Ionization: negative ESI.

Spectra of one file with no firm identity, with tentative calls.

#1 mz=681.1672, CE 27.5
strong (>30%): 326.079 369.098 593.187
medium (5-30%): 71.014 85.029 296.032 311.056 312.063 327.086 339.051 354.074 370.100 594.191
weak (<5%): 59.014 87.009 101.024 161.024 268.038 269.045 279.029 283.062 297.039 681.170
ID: Best ion formula, uncertain: C30H33O18-. Confidence 0.84.
Peaks:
  59.014 C2H3O2-
  71.014 C3H3O2-
  85.029 C4H5O2-
  101.024 C4H5O3-
  311.056 C17H11O6-
  326.079 C18H14O6-•
  339.051 C18H11O7-
  354.074 C19H14O7-•
  369.098 C20H17O7-
  593.187 C28H33O14- (C2O4 lost)
  681.170 C30H33O18- precursor

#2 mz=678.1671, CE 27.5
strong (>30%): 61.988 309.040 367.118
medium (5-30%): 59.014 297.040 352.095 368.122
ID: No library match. No formula scored well. Low-mass fragments fit 59.014 C2H3O2-.

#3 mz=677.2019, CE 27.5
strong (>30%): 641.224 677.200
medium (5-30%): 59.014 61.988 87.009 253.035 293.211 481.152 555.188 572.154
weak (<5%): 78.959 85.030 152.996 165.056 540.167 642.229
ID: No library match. No formula scored well. Neutral losses: HCl to 641.224. Low-mass fragments fit 87.009 C3H3O3-, 85.030 C4H5O2-, 59.014 C2H3O2-.
